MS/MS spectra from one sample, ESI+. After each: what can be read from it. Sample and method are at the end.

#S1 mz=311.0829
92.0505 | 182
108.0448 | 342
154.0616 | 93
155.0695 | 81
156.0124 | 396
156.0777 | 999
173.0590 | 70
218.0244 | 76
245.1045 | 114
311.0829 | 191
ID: [M+H]+ of C12H14N4O4S, probably Sulfadimethoxine, COc1cc(NS(=O)(=O)c2ccc(N)cc2)nc(OC)n1. (p = 0.79). Retention time: 3.8 min.
Chance of each structure for C12H14N4O4S [M+H]+: Sulfadimethoxine, COc1cc(NS(=O)(=O)c2ccc(N)cc2)nc(OC)n1: 0.79; sulphamoprine, COc1cc(OC)nc(NS(=O)(=O)c2ccc(N)cc2)n1: 0.09; Sulfadoxine, COc1ncnc(NS(=O)(=O)c2ccc(N)cc2)c1OC: 0.05; other: 0.07
Peak formulas, by exact mass: 108.0448 C6H6NO+; 154.0616 C6H8N3O2+; 155.0695 C8H11O3+; 311.0829 precursor

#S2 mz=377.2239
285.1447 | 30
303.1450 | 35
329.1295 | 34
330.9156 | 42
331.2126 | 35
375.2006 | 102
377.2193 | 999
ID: Best ion formula, uncertain: C24H29N2O2+. A better scan would help confirm this. Retention time: 5.0 min.

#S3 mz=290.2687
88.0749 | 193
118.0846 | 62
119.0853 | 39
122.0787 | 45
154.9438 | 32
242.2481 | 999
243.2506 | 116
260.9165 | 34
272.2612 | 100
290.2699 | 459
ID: Best ion formula, uncertain: C16H36NO3+. This spectrum alone may not be enough to confirm it. (p = 0.74). Retention time: 5.3 min.
Chance of each structure for C16H35NO3 [M+H]+: N,N-bis(2-hydroxyethyl)dodecan-1-amine oxide, CCCCCCCCCCCC[N+]([O-])(CCO)CCO: 0.34; other: 0.66
Peak formulas, by exact mass: 88.0749 C4H10NO+; 242.2481 C15H32NO+ loss of CH4O2; 290.2699 precursor

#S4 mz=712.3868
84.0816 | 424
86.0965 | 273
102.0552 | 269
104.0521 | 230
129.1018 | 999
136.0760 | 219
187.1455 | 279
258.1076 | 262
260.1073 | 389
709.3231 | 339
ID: Small ions: 136.0760 C8H10NO+, 129.1018 C6H13N2O+, 102.0552 C4H8NO2+, 86.0965 C5H12N+. Retention time: 4.0 min.

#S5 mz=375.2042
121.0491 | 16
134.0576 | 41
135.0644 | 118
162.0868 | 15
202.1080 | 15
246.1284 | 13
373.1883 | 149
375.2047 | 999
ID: Ion formula C22H28N2NaO2+; adduct and structure open. Another ion of the same compound would help confirm this. (p = 0.92). Retention time: 4.7 min.
Peak formulas, by exact mass: 134.0576 C6H9NNaO+; 375.2047 precursor

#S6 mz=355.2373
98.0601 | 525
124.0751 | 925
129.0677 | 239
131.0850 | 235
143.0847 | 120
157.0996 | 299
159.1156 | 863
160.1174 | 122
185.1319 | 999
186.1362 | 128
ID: Best ion formula, uncertain: C22H31N2O2+. A better scan would help confirm this. (p = 0.76). Retention time: 5.1 min.
Peak formulas, by exact mass: 98.0601 C5H8NO+; 124.0751 C7H10NO+; 131.0850 C10H11+; 143.0847 C11H11+; 159.1156 C12H15+; 185.1319 C14H17+

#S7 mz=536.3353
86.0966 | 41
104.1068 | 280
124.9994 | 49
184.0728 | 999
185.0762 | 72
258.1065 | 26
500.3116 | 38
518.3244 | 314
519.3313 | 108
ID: C26H51NO8P+; most likely C26H50NO8P as [M+H]+. No structure assigned. Class: Glycerophospholipids. (p = 0.81). Retention time: 5.2 min.
Peak formulas, by exact mass: 86.0966 C5H12N+; 104.1068 C5H14NO+; 124.9994 C2H6O4P+; 518.3244 C26H49NO7P+ loss of H2O

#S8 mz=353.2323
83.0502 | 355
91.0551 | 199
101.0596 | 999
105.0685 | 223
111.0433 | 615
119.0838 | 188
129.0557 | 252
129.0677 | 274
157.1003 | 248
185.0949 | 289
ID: Tentatively PGI2, CCCCCC(O)C=CC1C(O)CC2OC(=CCCCC(=O)O)CC21 or a related isomer (C20H32O5, [M+H]+). A better scan would help confirm this. (p = 0.51). Retention time: 4.2 min.
Chance of each structure: 6-keto-PGF1a, CCCCCC(O)C=CC1C(O)CC(O)C1CC(=O)CCCCC(=O)O as [M+H-H2O]+: 0.30; PGI2, CCCCCC(O)C=CC1C(O)CC2OC(=CCCCC(=O)O)CC21 as [M+H]+: 0.17; other: 0.53
Peak formulas, by exact mass: 101.0596 C5H9O2+; 111.0433 C6H7O2+; 157.1003 C12H13+; 185.0949 C13H13O+

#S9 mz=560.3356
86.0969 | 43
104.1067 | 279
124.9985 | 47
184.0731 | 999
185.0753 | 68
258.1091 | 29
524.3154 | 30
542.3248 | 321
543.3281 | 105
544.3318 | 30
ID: C28H51NO8P+; most likely C28H50NO8P as [M+H]+. No structure assigned. Class: Glycerophospholipids. (p = 0.99). Retention time: 5.4 min.
Peak formulas, by exact mass: 86.0969 C5H12N+; 104.1067 C5H14NO+; 124.9985 C2H6O4P+; 542.3248 C28H49NO7P+ loss of H2O

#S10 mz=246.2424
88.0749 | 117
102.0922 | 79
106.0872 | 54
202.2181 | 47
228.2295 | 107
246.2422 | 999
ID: Ion formula C14H32NO2+; adduct and structure open. A better scan would help confirm this. Retention time: 4.5 min.

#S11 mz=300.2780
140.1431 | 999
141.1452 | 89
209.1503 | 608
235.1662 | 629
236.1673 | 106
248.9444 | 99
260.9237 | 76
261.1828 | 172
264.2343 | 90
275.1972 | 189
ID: Not annotated. Retention time: 4.0 min.

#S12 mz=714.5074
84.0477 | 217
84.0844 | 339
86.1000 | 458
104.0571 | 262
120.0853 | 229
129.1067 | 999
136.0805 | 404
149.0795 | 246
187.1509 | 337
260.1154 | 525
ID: Best ion formula, uncertain: C39H73NO8P+. This spectrum alone may not be enough to confirm it. Much of the strong signal is not assigned to this ion. Retention time: 3.9 min.

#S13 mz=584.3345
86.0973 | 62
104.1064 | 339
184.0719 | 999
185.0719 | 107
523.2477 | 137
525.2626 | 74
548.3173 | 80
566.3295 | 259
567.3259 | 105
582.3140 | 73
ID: Likely the lipid PC 22:5 (C30H50NO8P, [M+H]+). A better scan would help confirm this. (p = 0.78). Retention time: 5.4 min.
Peak formulas, by exact mass: 104.1064 C5H14NO+

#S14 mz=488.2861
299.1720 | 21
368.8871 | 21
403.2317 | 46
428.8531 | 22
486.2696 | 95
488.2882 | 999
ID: Best ion formula, uncertain: C28H39N3NaO3+. A better scan would help confirm this. Retention time: 5.0 min.

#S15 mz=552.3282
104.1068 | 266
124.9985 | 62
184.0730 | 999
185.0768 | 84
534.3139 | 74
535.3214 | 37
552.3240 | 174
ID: A weak lead: LPC 18:2;O2, C26H50NO9P, [M+H]+. (p = 0.89). Retention time: 4.8 min.
Peak formulas, by exact mass: 104.1068 C5H14NO+; 552.3240 precursor

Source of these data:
Species: Mus musculus
Instrument: impact
Preparation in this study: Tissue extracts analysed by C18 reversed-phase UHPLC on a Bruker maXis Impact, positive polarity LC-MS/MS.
Method: C18 RP-UHPLC positive maXis Impact
Material: uterus
Treatment: Candida colonization
MassIVE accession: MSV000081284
